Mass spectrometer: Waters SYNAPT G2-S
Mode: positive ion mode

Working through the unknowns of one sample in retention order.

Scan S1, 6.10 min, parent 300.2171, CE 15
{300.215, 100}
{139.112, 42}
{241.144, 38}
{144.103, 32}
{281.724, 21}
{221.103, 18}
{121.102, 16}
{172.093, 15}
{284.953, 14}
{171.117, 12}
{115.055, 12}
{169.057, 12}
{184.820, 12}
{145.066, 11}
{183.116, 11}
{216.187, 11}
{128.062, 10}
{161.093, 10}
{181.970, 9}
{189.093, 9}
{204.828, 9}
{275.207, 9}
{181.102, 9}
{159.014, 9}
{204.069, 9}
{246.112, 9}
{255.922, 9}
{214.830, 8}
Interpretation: Losses from the precursor: C3H9N to 241.144. Fragments with one fitting formula: 144.103 C7H14NO2+, 121.102 C9H13+. Formula candidates: C16H30NO4+ (54% of fragment height). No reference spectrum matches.

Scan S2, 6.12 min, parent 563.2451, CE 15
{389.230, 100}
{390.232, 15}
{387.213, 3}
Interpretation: Ion formula probably C27H40NaO11+. Confidence 0.68.
Ranked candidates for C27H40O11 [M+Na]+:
Tetrahydroaldosterone-3-glucuronide, CC12CCC(OC3OC(C(=O)O)C(O)C(O)C3O)CC1CCC1C2C2CC3(C(O)O2)C(C(=O)CO)CCC13, p=0.04
CC12CCC(O)CC1CCC1C2C(=O)CC2(C)C1CCC2(O)C(=O)COC1OC(C(=O)O)C(O)C(O)C1O, p=0.03
CC12CCC(OC3OC(C(=O)O)C(O)C(O)C3O)CC1CCC1C2C(=O)CC2(C)C1CCC2(O)C(=O)CO, p=0.03
not listed, p=0.90

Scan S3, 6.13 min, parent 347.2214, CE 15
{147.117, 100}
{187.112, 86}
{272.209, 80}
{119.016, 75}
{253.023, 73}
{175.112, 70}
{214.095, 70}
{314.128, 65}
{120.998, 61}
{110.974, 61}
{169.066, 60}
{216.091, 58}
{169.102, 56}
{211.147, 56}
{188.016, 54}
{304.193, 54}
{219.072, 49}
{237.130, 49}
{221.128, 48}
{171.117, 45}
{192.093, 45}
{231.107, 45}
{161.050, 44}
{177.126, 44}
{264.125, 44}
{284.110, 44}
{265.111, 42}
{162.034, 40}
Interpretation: Ion formula probably C21H31O4+. Much of the strong signal is not assigned to this ion.

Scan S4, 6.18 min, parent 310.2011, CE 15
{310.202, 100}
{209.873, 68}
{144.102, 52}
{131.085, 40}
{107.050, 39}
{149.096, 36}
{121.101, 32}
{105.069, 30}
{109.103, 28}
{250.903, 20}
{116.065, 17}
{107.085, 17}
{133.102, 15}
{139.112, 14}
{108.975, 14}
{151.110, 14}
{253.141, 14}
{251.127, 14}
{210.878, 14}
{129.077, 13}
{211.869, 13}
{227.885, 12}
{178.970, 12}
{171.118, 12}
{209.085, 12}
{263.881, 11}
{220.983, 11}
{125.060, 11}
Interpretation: Ion formula probably C17H28NO4+.

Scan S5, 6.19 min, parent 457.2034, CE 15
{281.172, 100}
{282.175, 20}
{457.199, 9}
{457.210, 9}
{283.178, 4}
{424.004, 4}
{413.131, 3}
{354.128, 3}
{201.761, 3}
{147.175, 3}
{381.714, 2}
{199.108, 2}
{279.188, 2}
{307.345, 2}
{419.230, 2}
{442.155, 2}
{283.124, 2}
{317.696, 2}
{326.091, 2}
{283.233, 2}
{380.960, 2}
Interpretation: Reads as metal adduct ion. Confidence 0.64.

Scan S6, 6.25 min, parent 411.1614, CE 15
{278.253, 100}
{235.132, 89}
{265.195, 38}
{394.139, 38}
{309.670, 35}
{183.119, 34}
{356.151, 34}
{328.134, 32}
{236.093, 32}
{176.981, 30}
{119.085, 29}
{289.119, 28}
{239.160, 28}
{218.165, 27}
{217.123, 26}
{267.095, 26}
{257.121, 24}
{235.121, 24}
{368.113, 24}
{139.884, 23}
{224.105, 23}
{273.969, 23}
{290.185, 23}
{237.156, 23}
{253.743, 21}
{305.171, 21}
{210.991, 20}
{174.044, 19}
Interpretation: Losses from the precursor: C6H8O6 to 235.132. Fragments with one fitting formula: 119.085 C9H11+. Formula: undetermined. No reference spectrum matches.

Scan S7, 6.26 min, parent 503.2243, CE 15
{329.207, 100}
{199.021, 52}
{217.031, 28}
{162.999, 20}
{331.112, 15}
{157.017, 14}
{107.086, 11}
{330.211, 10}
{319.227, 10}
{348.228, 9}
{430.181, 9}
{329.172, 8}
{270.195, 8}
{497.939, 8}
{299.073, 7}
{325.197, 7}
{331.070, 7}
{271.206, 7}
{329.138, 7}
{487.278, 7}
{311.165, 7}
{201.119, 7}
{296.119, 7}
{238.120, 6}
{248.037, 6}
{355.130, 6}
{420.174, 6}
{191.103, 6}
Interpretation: Fragments with one fitting formula: 107.086 C8H11+. Formula candidates: C22H35N2O11+ (85% of fragment height). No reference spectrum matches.

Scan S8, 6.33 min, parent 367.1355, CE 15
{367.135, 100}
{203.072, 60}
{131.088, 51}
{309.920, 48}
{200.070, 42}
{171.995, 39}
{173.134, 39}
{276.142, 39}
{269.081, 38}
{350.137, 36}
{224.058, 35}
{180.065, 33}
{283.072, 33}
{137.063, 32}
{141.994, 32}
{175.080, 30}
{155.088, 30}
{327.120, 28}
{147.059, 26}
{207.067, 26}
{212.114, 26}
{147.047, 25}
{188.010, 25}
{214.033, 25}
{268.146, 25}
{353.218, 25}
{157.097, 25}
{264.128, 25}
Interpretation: Ion formula probably C16H24NaO8+. This spectrum alone may not be enough to confirm it. Much of the strong signal is not assigned to this ion.
